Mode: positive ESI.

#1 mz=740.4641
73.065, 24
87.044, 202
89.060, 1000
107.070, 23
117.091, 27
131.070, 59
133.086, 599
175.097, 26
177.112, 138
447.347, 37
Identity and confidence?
Likely HO-PEG16-OH, OCCOCCOCCOCCOCCOCCOCCOCCOCCOCCOCCOCCOCCOCCOCCOCCO (C32H66O17, [M+NH4]+). Confidence 0.84. RT = 137 s.
Peak assignments: 87.044 C4H7O2+; 89.060 C4H9O2+; 131.070 C6H11O3+; 133.086 C6H13O3+; 177.112 C8H17O4+
Candidates for C32H66O17 [M+NH4]+, with the chance of each: HO-PEG16-OH, OCCOCCOCCOCCOCCOCCOCCOCCOCCOCCOCCOCCOCCOCCOCCOCCO: 84%; something else: 16%

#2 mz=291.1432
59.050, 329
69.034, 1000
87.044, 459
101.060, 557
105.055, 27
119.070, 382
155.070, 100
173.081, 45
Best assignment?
[M+H]+ of C13H22O7; best candidate, uncertain: COC(=O)CC(C)OC(=O)CC(C)OC(=O)CC(C)O. Likely class: Carboxylic acids and derivatives. Confidence 0.54. RT = 161 s.
Peak assignments: 59.050 C3H7O+; 69.034 C4H5O+; 87.044 C4H7O2+; 101.060 C5H9O2+ loss of C8H14O5; 119.070 C5H11O3+ loss of C8H12O4; 155.070 C8H11O3+ loss of C5H12O4; 173.081 C8H13O4+ loss of C5H10O3
Candidates for C13H22O7 [M+H]+, with the chance of each: COC(=O)CC(C)OC(=O)CC(C)OC(=O)CC(C)O: 54%; 3-[3-(4-hydroxybutanoyloxy)pentanoyloxy]butanoic acid, CCC(CC(=O)OC(C)CC(=O)O)OC(=O)CCCO: 4%; something else: 42%

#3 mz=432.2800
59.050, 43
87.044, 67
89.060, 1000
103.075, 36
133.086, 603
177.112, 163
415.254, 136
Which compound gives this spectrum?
Likely Nonaethylene glycol, OCCOCCOCCOCCOCCOCCOCCOCCOCCO (C18H38O10, [M+NH4]+). Confidence 0.88. RT = 150 s.
Peak assignments: 59.050 C3H7O+; 87.044 C4H7O2+; 89.060 C4H9O2+; 133.086 C6H13O3+; 177.112 C8H17O4+; 415.254 C18H39O10+ loss of NH3
Candidates for C18H38O10 [M+NH4]+, with the chance of each: Nonaethylene glycol, OCCOCCOCCOCCOCCOCCOCCOCCOCCO: 88%; something else: 12%

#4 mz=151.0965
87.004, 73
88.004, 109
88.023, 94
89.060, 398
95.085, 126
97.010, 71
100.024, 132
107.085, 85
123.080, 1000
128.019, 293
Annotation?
The ion is C6H15O4+. A better scan would help confirm this. Some main peaks are unassigned, so the spectrum may be mixed. RT = 154 s

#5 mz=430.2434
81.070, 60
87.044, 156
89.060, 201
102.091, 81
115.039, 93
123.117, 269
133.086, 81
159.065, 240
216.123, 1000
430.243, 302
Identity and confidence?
[M+H]+ of C21H35NO8; best candidate, uncertain: COC(=O)CCC(=O)OCCN1C(C)(C)CC(OC(=O)CCC(=O)OC)CC1(C)C. Confidence 0.65. RT = 134 s.
Peak assignments: 81.070 C6H9+; 87.044 C4H7O2+; 89.060 C4H9O2+; 102.091 C5H12NO+; 115.039 C5H7O3+; 123.117 C9H15+; 133.086 C6H13O3+; 159.065 C7H11O4+; 216.123 C10H18NO4+; 430.243 C21H36NO8+ (precursor)
Candidates for C21H35NO8 [M+H]+, with the chance of each: COC(=O)CCC(=O)OCCN1C(C)(C)CC(OC(=O)CCC(=O)OC)CC1(C)C: 65%; something else: 35%

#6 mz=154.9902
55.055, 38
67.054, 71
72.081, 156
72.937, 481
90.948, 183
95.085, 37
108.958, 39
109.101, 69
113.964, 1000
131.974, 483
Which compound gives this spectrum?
Reads as inorganic or metal-containing ion. Confidence 0.80. RT = 152 s

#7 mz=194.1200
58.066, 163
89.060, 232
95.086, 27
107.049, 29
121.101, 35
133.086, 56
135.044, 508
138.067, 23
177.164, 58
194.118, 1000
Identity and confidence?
Likely formula C11H15NO2 ([M+H]+, ion C11H16NO2+). Confidence 0.81. RT = 140 s.
Peak assignments: 58.066 C3H8N+ loss of C8H8O2; 95.086 C7H11+ loss of C4H5NO2; 107.049 C7H7O+ loss of C4H9NO; 121.101 C9H13+ loss of C2H3NO2; 135.044 C8H7O2+ loss of C3H9N; 194.118 C11H16NO2+ (precursor)
Candidates for C11H15NO2 [M+H]+, with the chance of each: Butyl 4-aminobenzoate, CCCCOC(=O)c1ccc(N)cc1: 20%; pentyl pyridine-4-carboxylate, CCCCCOC(=O)c1ccncc1: 4%; something else: 76%

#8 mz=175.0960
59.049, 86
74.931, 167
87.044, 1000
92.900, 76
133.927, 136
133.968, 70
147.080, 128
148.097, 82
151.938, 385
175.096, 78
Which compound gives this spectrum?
Likely formula C8H14O4 ([M+H]+, ion C8H15O4+). Confidence 0.73. RT = 157 s.
Peak assignments: 59.049 C3H7O+ loss of C5H8O3; 87.044 C4H7O2+ loss of C4H8O2; 175.096 C8H15O4+ (precursor)
Candidates for C8H14O4 [M+H]+, with the chance of each: Fructone, CCOC(=O)CC1(C)OCCO1: 35%; propyl 1,4-dioxane-2-carboxylate, CCCOC(=O)C1COCCO1: 13%; propan-2-yl 1,4-dioxane-2-carboxylate, CC(C)OC(=O)C1COCCO1: 4%; something else: 48%

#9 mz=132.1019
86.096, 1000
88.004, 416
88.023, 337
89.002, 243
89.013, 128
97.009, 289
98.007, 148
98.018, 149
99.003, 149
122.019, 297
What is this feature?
[M+H]+ of C6H13NO2; a weak lead is Leucine, CC(C)CC(N)C(=O)O or something close to it. Some main peaks are unassigned, so the spectrum may be mixed. RT = 158 s

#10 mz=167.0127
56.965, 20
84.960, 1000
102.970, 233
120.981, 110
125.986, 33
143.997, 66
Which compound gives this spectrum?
Probably not a sample metabolite as such: calcium adduct ion, CaC5H7N2O2+. Confidence 0.89. RT = 151 s

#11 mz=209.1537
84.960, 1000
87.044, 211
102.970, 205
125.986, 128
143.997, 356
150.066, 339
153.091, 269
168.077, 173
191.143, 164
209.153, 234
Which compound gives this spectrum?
Likely formula C13H20O2 ([M+H]+, ion C13H21O2+). RT = 160 s

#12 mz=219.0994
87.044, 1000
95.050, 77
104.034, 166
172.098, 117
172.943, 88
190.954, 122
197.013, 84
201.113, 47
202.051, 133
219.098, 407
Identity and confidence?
Low-mass fragments fit 104.034 C3H6NO3+, 95.050 C6H7O+, 87.044 C4H7O2+. RT = 133 s

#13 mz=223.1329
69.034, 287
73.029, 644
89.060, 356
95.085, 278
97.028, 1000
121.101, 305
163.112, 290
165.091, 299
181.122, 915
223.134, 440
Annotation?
Likely formula C13H18O3 ([M+H]+, ion C13H19O3+). Confidence 0.73. RT = 146 s.
Peak assignments: 69.034 C4H5O+ loss of C9H14O2; 73.029 C3H5O2+ loss of C10H14O; 95.085 C7H11+ loss of C6H8O3; 97.028 C5H5O2+ loss of C8H14O; 121.101 C9H13+ loss of C4H6O3; 163.112 C11H15O+ loss of C2H4O2; 165.091 C10H13O2+ loss of C3H6O; 181.122 C11H17O2+ loss of C2H2O; 223.134 C13H19O3+ (precursor)

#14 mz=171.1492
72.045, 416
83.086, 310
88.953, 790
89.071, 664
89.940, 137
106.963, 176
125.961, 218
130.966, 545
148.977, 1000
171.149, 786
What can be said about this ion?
The ion is C9H19N2O+. A better scan would help confirm this. Some main peaks are unassigned, so the spectrum may be mixed. RT = 154 s

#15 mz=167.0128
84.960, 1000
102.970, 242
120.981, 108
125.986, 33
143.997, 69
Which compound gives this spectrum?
Reads as inorganic or metal-containing ion. Confidence 0.80. RT = 130 s

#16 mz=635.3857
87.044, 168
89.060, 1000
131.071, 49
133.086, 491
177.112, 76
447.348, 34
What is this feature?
Likely HO-PEG14-OH, OCCOCCOCCOCCOCCOCCOCCOCCOCCOCCOCCOCCOCCOCCO (C28H58O15, [M+H]+). Likely class: Organooxygen compounds. Confidence 0.83. RT = 133 s.
Peak assignments: 87.044 C4H7O2+; 89.060 C4H9O2+; 131.071 C6H11O3+; 133.086 C6H13O3+; 177.112 C8H17O4+
Candidates for C28H58O15 [M+H]+, with the chance of each: HO-PEG14-OH, OCCOCCOCCOCCOCCOCCOCCOCCOCCOCCOCCOCCOCCOCCO: 83%; something else: 17%

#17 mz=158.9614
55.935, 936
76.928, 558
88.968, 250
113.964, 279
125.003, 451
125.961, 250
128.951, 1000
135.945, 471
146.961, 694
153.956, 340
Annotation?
Reads as inorganic or metal-containing ion. Confidence 0.80. RT = 133 s

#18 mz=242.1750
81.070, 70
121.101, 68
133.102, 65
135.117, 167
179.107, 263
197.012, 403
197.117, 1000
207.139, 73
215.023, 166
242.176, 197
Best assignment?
Likely formula C13H20O3 ([M+NH4]+, ion C13H24NO3+). Confidence 0.89. RT = 132 s.
Peak assignments: 81.070 C6H9+ loss of C7H15NO3; 121.101 C9H13+ loss of C4H11NO3; 133.102 C10H13+ loss of C3H11NO3; 135.117 C10H15+ loss of C3H9NO3; 179.107 C11H15O2+ loss of C2H9NO; 197.117 C11H17O3+ loss of C2H7N; 207.139 C13H19O2+ loss of H2O + NH3; 242.176 C13H24NO3+ (precursor)

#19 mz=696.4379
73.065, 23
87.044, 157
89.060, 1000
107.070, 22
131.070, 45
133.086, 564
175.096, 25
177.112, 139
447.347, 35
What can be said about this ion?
Likely HO-PEG15-OH, OCCOCCOCCOCCOCCOCCOCCOCCOCCOCCOCCOCCOCCOCCOCCO (C30H62O16, [M+NH4]+). Confidence 0.89. RT = 134 s.
Peak assignments: 87.044 C4H7O2+; 89.060 C4H9O2+; 131.070 C6H11O3+; 133.086 C6H13O3+; 177.112 C8H17O4+
Candidates for C30H62O16 [M+NH4]+, with the chance of each: HO-PEG15-OH, OCCOCCOCCOCCOCCOCCOCCOCCOCCOCCOCCOCCOCCOCCOCCO: 89%; something else: 11%

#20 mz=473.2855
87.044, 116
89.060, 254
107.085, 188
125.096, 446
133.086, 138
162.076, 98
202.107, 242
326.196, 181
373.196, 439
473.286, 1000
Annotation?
Formula candidates: C23H41N2O8+ (score 0.63, explains 89%). Under C23H41N2O8+: main product ions: 373.196 C17H29N2O7+, 326.196 C17H28NO5+, 202.107 C9H16NO4+, 162.076 C6H12NO4+, 133.086 C6H13O3+, 125.096 C8H13O+, 107.085 C8H11+, 89.060 C4H9O2+, 87.044 C4H7O2+. RT = 142 s

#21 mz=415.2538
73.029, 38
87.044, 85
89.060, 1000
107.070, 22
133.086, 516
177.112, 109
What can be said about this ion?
[M+H]+ of C18H38O10; best candidate, uncertain: Nonaethylene glycol, OCCOCCOCCOCCOCCOCCOCCOCCOCCO. Confidence 0.66. RT = 153 s.
Peak assignments: 87.044 C4H7O2+; 89.060 C4H9O2+; 133.086 C6H13O3+; 177.112 C8H17O4+
Candidates for C18H38O10 [M+H]+, with the chance of each: Nonaethylene glycol, OCCOCCOCCOCCOCCOCCOCCOCCOCCO: 66%; something else: 34%

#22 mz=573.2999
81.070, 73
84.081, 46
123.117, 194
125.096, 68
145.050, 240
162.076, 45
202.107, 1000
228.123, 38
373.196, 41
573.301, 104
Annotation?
Low-mass fragments fit 145.050 C6H9O4+, 125.096 C8H13O+, 123.117 C9H15+, 81.070 C6H9+. RT = 156 s

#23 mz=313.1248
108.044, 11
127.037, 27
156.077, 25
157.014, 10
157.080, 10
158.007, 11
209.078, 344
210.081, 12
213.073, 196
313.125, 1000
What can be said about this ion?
[M+Na]+ of C13H22O7; best candidate, uncertain: COC(=O)CC(C)OC(=O)CC(C)OC(=O)CC(C)O. Confidence 0.61. RT = 161 s.
Peak assignments: 127.037 C4H8NaO3+ loss of C9H14O4; 209.078 C9H14NaO4+ loss of C4H8O3; 213.073 C8H14NaO5+ loss of C5H8O2; 313.125 C13H22NaO7+ (precursor)
Candidates for C13H22O7 [M+Na]+, with the chance of each: COC(=O)CC(C)OC(=O)CC(C)OC(=O)CC(C)O: 61%; something else: 39%

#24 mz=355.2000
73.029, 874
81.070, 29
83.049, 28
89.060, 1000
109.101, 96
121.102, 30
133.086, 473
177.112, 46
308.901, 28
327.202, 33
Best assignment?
Low-mass fragments fit 133.086 C6H13O3+, 109.101 C8H13+, 89.060 C4H9O2+, 73.029 C3H5O2+. Possible markers: 133.086 (polyethylene glycol unit), 89.060 (polyethylene glycol unit). RT = 163 s

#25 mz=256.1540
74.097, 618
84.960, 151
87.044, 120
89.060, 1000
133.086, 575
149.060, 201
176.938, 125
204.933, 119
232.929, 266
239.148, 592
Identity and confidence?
The ion is C13H22NO4+. A better scan would help confirm this. Confidence 0.97. RT = 149 s.
Peak assignments: 87.044 C4H7O2+ loss of C9H15NO2; 89.060 C4H9O2+ loss of C9H13NO2; 133.086 C6H13O3+ loss of C7H9NO

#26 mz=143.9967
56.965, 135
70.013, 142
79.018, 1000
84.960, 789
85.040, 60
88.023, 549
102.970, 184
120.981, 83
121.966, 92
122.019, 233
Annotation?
Low-mass fragments fit 79.018 C5H3O+. RT = 141 s

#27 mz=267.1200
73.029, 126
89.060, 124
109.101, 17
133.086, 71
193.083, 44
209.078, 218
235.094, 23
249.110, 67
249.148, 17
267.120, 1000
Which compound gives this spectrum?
Ion formula probably C12H20NaO5+. A better scan would help confirm this. Confidence 0.84. RT = 145 s.
Peak assignments: 73.029 C3H5O2+ loss of C9H15NaO3; 89.060 C4H9O2+ loss of C8H11NaO3; 109.101 C8H13+ loss of C4H7NaO5; 133.086 C6H13O3+ loss of C6H7NaO2; 193.083 C9H14NaO3+ loss of C3H6O2; 209.078 C9H14NaO4+ loss of C3H6O; 235.094 C11H16NaO4+ loss of CH4O; 249.110 C12H18NaO4+ loss of H2O; 267.120 C12H20NaO5+ (precursor)

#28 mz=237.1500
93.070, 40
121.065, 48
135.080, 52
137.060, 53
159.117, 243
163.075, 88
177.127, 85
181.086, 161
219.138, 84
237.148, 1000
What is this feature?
Low-mass fragments fit 159.117 C12H15+, 135.080 C9H11O+, 121.065 C8H9O+, 93.070 C7H9+. RT = 157 s

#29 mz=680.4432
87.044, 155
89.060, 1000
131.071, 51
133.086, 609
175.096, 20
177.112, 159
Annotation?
Likely formula C30H62O15 ([M+NH4]+, ion C30H66NO15+). Confidence 0.87. RT = 132 s.
Peak assignments: 87.044 C4H7O2+; 89.060 C4H9O2+; 131.071 C6H11O3+; 133.086 C6H13O3+; 177.112 C8H17O4+
Candidates for C30H62O15 [M+NH4]+, with the chance of each: CCOCCOCCOCCOCCOCCOCCOCCOCCOCCOCCOCCOCCOCCOCCO: 43%; OCCOCCOCCOCCOCCOCCOCCCCOCCOCCOCCOCCOCCOCCOCCO: 17%; something else: 40%

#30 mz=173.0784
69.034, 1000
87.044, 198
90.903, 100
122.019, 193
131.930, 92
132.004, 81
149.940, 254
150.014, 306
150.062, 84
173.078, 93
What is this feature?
Ion formula probably C6H14NaO4+. A better scan would help confirm this. Confidence 0.78. RT = 159 s.
Peak assignments: 69.034 C4H5O+ loss of C2H9NaO3; 87.044 C4H7O2+ loss of C2H7NaO2; 173.078 C6H14NaO4+ (precursor)
Candidates for C6H14O4 [M+Na]+, with the chance of each: Triethylene glycol, OCCOCCOCCO: 12%; 2,4-dimethoxybutane-1,3-diol, COCC(O)C(CO)OC: 6%; 4-ethoxybutane-1,2,3-triol, CCOCC(O)C(O)CO: 5%; 3,4-dimethoxybutane-1,2-diol, COCC(OC)C(O)CO: 5%; 3-methoxypentane-1,2,4-triol, COC(C(C)O)C(O)CO: 3%; something else: 69%

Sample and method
Source given for the study: environmental samples
Mass spectrometer: Q Exactive
Preparation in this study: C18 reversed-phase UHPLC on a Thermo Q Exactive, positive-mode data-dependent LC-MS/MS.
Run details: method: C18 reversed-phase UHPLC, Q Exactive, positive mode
Project: EMP 500 Metabolomics
